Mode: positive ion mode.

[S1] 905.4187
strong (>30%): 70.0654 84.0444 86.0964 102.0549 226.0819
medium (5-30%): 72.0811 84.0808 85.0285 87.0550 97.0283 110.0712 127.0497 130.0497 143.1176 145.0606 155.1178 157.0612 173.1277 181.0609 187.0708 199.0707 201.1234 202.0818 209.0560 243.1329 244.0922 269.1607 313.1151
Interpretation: Fragments with one fitting formula: 145.0606 C5H9N2O3+, 130.0497 C5H8NO3+, 127.0497 C5H7N2O2+, 102.0549 C4H8NO2+, 87.0550 C3H7N2O+, 86.0964 C5H12N+, 85.0285 C4H5O2+, 84.0808 C5H10N+, 84.0444 C4H6NO+, 72.0811 C4H10N+, 70.0654 C4H8N+. Commonly read as 84.0808 (lysine or pipecolate immonium), 84.0444 (glutamate or glutamine fragment), 70.0654 (proline immonium), though other structures fit. No formula scored well. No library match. It comes off at 124 s.

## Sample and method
Species: Mus musculus
MS platform: Q Exactive
Preparation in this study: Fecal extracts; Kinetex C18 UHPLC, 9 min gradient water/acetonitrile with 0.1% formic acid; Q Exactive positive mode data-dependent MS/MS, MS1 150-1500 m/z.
Strain: C57BL/6N
Material: feces
Method: C18 UHPLC, Q Exactive, positive mode
Study: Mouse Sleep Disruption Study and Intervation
Keywords: Sleep Disruption
